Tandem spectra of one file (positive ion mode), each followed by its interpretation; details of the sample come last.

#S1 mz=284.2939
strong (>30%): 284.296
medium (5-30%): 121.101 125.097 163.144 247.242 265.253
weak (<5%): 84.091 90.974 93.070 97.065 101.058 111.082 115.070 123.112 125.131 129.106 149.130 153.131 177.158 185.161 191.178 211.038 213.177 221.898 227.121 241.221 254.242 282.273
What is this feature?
Tentative composition C18H38NO+. RT 5.5 min.

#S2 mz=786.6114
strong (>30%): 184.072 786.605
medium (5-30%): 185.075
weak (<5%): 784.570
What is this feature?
C43H85N3O7P+; most likely C43H81N2O7P as [M+NH4]+. No structure assigned. This scan alone may not settle the call. RT 5.6 min.

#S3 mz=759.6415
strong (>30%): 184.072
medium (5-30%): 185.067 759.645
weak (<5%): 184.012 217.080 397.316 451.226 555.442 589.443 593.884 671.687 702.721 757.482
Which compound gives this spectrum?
Tentatively the lipid SM 38:1;O2 (C43H87N2O6P, [M+H]+). RT 5.6 min.
Peak assignments: m/z 184.072 C5H15NO4P+; m/z 185.067 C4H14N2O4P+

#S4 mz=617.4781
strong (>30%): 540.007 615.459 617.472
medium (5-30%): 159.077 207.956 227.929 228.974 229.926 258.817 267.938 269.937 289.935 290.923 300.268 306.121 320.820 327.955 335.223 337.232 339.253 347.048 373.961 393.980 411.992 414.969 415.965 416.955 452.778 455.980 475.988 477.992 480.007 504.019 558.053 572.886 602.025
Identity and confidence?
Tentative composition C36H66NaO6+. This scan alone may not settle the call. RT 5.7 min.

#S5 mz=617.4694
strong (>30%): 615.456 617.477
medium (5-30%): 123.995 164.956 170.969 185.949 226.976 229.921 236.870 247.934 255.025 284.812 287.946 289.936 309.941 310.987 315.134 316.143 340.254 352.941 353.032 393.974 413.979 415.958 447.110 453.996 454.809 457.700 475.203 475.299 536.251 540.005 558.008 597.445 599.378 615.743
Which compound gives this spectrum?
Tentative composition C36H66NaO6+. This scan alone may not settle the call. RT 5.7 min.

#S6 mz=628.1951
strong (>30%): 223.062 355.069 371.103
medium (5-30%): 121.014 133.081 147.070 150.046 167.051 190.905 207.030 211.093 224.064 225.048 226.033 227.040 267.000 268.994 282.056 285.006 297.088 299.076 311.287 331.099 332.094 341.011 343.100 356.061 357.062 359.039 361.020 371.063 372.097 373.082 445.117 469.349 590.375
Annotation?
Likely siloxane background ion. This scan alone may not settle the call. RT 5.7 min.

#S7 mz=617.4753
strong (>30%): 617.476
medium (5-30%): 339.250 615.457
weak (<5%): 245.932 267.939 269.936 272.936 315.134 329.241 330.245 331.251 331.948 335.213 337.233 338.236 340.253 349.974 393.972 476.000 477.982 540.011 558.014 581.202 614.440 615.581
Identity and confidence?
Tentative composition C36H66NaO6+. This scan alone may not settle the call. RT 5.8 min.

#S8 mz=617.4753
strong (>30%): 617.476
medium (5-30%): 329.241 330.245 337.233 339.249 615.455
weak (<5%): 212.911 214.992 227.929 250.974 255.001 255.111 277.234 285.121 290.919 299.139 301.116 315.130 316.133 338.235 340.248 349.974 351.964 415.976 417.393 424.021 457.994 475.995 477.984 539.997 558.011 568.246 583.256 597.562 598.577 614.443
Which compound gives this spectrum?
Tentative composition C36H66NaO6+. This scan alone may not settle the call. RT 5.8 min.

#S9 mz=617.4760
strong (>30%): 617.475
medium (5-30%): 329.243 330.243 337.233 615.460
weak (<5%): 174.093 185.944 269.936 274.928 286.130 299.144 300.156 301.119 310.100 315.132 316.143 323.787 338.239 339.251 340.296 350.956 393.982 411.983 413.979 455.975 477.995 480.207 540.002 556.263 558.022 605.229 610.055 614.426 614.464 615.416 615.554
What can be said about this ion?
Tentative composition C36H66NaO6+. This scan alone may not settle the call. RT 5.8 min.

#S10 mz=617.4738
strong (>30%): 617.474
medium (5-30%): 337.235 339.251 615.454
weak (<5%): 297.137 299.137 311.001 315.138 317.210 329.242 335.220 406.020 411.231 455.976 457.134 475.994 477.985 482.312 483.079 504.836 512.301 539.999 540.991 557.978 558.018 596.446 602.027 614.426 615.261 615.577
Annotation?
Tentative composition C36H66NaO6+. This scan alone may not settle the call. RT 5.8 min.

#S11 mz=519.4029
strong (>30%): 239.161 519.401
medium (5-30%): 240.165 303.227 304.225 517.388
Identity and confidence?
Tentative composition C32H55O5+. This scan alone may not settle the call. RT 5.8 min.
Peak assignments: m/z 239.161 C14H23O3+; m/z 519.401 precursor

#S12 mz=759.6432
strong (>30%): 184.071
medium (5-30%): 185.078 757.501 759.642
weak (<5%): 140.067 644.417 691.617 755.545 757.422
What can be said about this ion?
C43H88N2O6P+; most likely C43H87N2O6P as [M+H]+. No structure assigned. Class: Sphingolipids. This scan alone may not settle the call. RT 5.8 min.
Peak assignments: m/z 184.071 C5H15NO4P+; m/z 759.642 precursor

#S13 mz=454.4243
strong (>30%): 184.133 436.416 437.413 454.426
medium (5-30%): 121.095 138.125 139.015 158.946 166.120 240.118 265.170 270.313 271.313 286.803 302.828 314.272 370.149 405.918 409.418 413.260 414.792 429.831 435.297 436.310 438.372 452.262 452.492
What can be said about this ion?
The ion is C28H56NO3+. This scan alone may not settle the call. RT 5.9 min.
Peak assignments: m/z 184.133 C10H18NO2+; m/z 270.313 C18H40N+; m/z 436.416 C28H54NO2+ (H2O lost); m/z 454.426 precursor

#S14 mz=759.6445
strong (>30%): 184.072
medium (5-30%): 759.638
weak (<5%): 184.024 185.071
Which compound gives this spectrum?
C43H88N2O6P+; most likely C43H87N2O6P as [M+H]+. No structure assigned. Class: Sphingolipids. This scan alone may not settle the call. RT 5.9 min.
Peak assignments: m/z 184.072 C5H15NO4P+; m/z 759.638 precursor

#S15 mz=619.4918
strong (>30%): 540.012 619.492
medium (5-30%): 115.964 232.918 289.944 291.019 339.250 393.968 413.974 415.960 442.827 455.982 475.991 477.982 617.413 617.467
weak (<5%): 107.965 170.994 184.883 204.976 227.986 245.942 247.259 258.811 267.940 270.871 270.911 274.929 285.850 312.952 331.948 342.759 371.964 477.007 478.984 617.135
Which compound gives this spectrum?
Tentative composition C38H67O6+. This scan alone may not settle the call. RT 6.0 min.

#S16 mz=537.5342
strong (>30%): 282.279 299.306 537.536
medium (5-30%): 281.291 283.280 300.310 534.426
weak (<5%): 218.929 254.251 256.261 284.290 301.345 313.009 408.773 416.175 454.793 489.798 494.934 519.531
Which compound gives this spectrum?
[M+H]+ of C34H68N2O2; a weak lead is N-[2-(hexadecanoylamino)ethyl]hexadecanamide, CCCCCCCCCCCCCCCC(=O)NCCNC(=O)CCCCCCCCCCCCCCC or something close to it. Class: Fatty Acyls. This scan alone may not settle the call. RT 6.0 min.
Candidates for C34H68N2O2 [M+H]+, with the chance of each: 0.63 N-[2-(hexadecanoylamino)ethyl]hexadecanamide, CCCCCCCCCCCCCCCC(=O)NCCNC(=O)CCCCCCCCCCCCCCC; 0.37 something else
Peak assignments: m/z 281.291 C18H37N2+; m/z 282.279 C18H36NO+; m/z 299.306 C18H39N2O+; m/z 537.536 precursor

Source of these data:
Sample origin: Homo sapiens
Acquired on: maXis
Title: DrugMetabolism
